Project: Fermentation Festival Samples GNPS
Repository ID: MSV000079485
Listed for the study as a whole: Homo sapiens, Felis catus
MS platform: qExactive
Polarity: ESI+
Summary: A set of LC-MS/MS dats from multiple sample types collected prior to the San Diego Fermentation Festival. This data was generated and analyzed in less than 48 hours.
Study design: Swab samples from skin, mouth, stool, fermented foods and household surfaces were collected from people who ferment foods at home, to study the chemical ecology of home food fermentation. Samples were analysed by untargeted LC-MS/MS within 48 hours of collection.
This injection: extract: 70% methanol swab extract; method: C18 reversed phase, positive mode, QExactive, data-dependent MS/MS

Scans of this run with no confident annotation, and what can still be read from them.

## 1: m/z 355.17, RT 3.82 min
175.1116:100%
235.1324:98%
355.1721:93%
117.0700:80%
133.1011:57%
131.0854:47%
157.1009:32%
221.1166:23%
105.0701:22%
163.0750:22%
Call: Low-mass fragments fit 157.1009 C12H13+, 133.1011 C10H13+, 131.0854 C10H11+, 117.0700 C9H9+, 105.0701 C8H9+.

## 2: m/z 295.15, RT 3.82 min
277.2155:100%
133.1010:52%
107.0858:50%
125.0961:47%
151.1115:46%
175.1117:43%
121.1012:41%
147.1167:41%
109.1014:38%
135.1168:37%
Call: Low-mass fragments fit 151.1115 C10H15O+, 135.1168 C10H15+, 133.1010 C10H13+, 125.0961 C8H13O+, 121.1012 C9H13+, 109.1014 C8H13+, 107.0858 C8H11+.

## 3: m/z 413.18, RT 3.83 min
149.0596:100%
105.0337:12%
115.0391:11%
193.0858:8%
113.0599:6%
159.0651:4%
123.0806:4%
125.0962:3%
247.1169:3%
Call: Low-mass fragments fit 115.0391 C5H7O3+, 113.0599 C6H9O2+.

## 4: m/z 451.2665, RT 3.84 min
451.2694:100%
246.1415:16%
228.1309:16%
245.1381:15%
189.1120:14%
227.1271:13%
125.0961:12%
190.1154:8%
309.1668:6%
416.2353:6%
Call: Low-mass fragments fit 125.0961 C8H13O+.

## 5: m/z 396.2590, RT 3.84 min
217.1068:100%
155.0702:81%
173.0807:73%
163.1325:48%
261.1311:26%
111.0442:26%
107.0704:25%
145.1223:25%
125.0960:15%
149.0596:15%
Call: Low-mass fragments fit 163.1325 C8H19O3+, 155.0702 C8H11O3+, 145.1223 C8H17O2+, 125.0960 C8H13O+, 111.0442 C6H7O2+, 107.0704 C4H11O3+.

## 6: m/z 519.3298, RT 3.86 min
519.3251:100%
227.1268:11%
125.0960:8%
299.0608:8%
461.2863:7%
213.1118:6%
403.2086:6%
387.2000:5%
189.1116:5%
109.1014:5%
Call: Low-mass fragments fit 125.0960 C8H13O+, 109.1014 C8H13+.

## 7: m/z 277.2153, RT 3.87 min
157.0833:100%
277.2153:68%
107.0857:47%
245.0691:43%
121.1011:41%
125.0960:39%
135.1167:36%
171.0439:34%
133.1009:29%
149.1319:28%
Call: Low-mass fragments fit 149.1319 C11H17+, 135.1167 C10H15+, 133.1009 C10H13+, 125.0960 C8H13O+, 121.1011 C9H13+, 107.0857 C8H11+.

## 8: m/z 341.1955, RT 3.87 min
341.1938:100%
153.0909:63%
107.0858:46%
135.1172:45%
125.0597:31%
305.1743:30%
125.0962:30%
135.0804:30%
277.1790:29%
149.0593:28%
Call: Low-mass fragments fit 135.1172 C10H15+, 135.0804 C9H11O+, 125.0962 C8H13O+, 125.0597 C7H9O2+, 107.0858 C8H11+.

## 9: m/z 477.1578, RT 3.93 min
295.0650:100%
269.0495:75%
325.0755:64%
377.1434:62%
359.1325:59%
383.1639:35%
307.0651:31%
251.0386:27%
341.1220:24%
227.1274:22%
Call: No confident match or formula.

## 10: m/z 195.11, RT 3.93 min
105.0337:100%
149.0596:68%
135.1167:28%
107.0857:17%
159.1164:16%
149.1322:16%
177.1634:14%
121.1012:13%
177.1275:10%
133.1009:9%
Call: Unknown.

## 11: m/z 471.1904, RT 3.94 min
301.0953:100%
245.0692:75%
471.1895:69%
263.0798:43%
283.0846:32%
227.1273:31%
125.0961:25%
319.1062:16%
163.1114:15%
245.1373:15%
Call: Low-mass fragments fit 125.0961 C8H13O+.

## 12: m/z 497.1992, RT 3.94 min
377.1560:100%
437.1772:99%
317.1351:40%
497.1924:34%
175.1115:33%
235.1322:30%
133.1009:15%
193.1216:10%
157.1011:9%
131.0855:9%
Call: Low-mass fragments fit 157.1011 C12H13+, 133.1009 C10H13+, 131.0855 C10H11+.

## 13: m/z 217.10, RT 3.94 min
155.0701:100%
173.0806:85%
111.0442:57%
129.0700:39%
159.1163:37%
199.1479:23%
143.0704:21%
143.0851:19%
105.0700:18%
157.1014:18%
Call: Low-mass fragments fit 143.0851 C11H11+, 129.0700 C10H9+, 111.0442 C6H7O2+.

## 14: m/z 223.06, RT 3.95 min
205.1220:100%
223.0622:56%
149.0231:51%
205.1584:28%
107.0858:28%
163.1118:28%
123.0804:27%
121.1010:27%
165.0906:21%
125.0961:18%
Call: Unknown.

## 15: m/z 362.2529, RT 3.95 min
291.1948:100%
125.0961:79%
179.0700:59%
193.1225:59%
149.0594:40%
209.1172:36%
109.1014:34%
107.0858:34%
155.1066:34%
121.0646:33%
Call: Low-mass fragments fit 155.1066 C9H15O2+, 125.0961 C8H13O+, 121.0646 C8H9O+, 109.1014 C8H13+, 107.0858 C8H11+.

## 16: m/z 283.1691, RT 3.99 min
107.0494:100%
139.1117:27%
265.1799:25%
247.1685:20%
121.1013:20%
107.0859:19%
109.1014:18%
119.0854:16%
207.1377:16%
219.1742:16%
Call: Low-mass fragments fit 139.1117 C9H15O+, 121.1013 C9H13+, 119.0854 C9H11+, 109.1014 C8H13+, 107.0859 C8H11+, 107.0494 C7H7O+.

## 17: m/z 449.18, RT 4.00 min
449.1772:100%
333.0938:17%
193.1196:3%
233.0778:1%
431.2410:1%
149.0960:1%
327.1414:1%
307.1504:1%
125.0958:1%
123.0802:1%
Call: Low-mass fragments fit 149.0960 C10H13O+, 125.0958 C8H13O+.

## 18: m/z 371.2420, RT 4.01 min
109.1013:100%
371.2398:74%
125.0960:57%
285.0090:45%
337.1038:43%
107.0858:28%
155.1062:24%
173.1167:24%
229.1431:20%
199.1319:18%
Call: Low-mass fragments fit 125.0960 C8H13O+, 109.1013 C8H13+, 107.0858 C8H11+.

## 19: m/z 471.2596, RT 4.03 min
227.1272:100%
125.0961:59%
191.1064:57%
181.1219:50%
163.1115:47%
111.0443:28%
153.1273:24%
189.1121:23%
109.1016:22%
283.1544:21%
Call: Low-mass fragments fit 163.1115 C11H15O+, 153.1273 C10H17O+, 125.0961 C8H13O+, 111.0443 C6H7O2+, 109.1016 C8H13+.

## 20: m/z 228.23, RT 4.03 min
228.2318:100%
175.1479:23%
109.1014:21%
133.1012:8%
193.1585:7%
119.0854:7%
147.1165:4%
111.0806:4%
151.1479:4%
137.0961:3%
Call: No confident match or formula.

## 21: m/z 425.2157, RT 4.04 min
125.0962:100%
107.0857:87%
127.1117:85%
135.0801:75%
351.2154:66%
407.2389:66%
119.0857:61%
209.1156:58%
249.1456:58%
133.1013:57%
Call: Low-mass fragments fit 135.0801 C9H11O+, 133.1013 C10H13+, 127.1117 C8H15O+, 125.0962 C8H13O+, 119.0857 C9H11+, 107.0857 C8H11+.

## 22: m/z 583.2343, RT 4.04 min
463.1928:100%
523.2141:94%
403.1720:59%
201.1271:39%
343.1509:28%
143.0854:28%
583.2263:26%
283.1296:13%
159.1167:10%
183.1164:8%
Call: Low-mass fragments fit 159.1167 C12H15+, 143.0854 C11H11+.

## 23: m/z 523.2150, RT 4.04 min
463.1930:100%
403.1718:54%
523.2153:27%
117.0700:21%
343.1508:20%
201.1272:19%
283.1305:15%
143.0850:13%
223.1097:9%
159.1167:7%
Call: Low-mass fragments fit 159.1167 C12H15+, 143.0850 C11H11+, 117.0700 C9H9+.

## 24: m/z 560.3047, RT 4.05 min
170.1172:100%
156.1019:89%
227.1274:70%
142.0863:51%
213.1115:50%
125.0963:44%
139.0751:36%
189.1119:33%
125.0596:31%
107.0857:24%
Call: Low-mass fragments fit 156.1019 C8H14NO2+, 142.0863 C7H12NO2+, 125.0963 C8H13O+, 125.0596 C7H9O2+, 107.0857 C8H11+.

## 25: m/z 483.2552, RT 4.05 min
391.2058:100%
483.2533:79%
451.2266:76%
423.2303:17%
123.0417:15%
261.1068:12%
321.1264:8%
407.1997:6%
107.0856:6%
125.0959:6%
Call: Low-mass fragments fit 125.0959 C8H13O+, 107.0856 C8H11+.

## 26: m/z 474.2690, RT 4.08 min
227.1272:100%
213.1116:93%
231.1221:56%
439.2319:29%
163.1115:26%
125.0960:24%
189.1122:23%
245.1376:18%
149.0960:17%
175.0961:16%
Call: Low-mass fragments fit 163.1115 C11H15O+, 149.0960 C10H13O+, 125.0960 C8H13O+.

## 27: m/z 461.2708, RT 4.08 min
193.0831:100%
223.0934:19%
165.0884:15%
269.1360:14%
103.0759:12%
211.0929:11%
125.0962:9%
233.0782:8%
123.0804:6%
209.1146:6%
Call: Low-mass fragments fit 125.0962 C8H13O+, 123.0804 C8H11O+, 103.0759 C5H11O2+.

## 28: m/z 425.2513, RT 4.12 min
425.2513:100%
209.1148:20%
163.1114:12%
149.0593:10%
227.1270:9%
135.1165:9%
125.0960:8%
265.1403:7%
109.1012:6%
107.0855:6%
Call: Low-mass fragments fit 163.1114 C11H15O+, 135.1165 C10H15+, 125.0960 C8H13O+, 109.1012 C8H13+, 107.0855 C8H11+.

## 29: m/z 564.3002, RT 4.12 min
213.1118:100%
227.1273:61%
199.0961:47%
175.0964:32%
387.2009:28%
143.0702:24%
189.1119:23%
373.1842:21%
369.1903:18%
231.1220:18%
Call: Low-mass fragments fit 143.0702 C7H11O3+.

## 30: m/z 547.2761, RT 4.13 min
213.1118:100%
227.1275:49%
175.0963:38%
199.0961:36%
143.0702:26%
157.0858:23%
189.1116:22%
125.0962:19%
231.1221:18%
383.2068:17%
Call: Low-mass fragments fit 157.0858 C8H13O3+, 143.0702 C7H11O3+, 125.0962 C8H13O+.

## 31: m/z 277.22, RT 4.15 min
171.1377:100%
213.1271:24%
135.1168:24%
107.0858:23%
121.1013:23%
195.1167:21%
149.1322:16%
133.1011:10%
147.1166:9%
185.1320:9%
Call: Unknown.

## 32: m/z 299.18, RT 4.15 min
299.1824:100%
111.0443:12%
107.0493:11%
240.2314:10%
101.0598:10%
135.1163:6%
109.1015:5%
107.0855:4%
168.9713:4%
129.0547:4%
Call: Low-mass fragments fit 135.1163 C10H15+, 111.0443 C6H7O2+, 109.1015 C8H13+, 107.0855 C8H11+, 107.0493 C7H7O+, 101.0598 C5H9O2+.

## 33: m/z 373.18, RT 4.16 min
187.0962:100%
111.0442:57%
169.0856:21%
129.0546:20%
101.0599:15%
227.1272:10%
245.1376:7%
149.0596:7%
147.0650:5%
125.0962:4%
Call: Possibly a dimer of the ion at 187.0962. Low-mass fragments fit 129.0546 C6H9O3+, 111.0442 C6H7O2+, 101.0599 C5H9O2+.

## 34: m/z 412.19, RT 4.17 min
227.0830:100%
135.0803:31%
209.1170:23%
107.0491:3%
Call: Low-mass fragments fit 135.0803 C9H11O+.
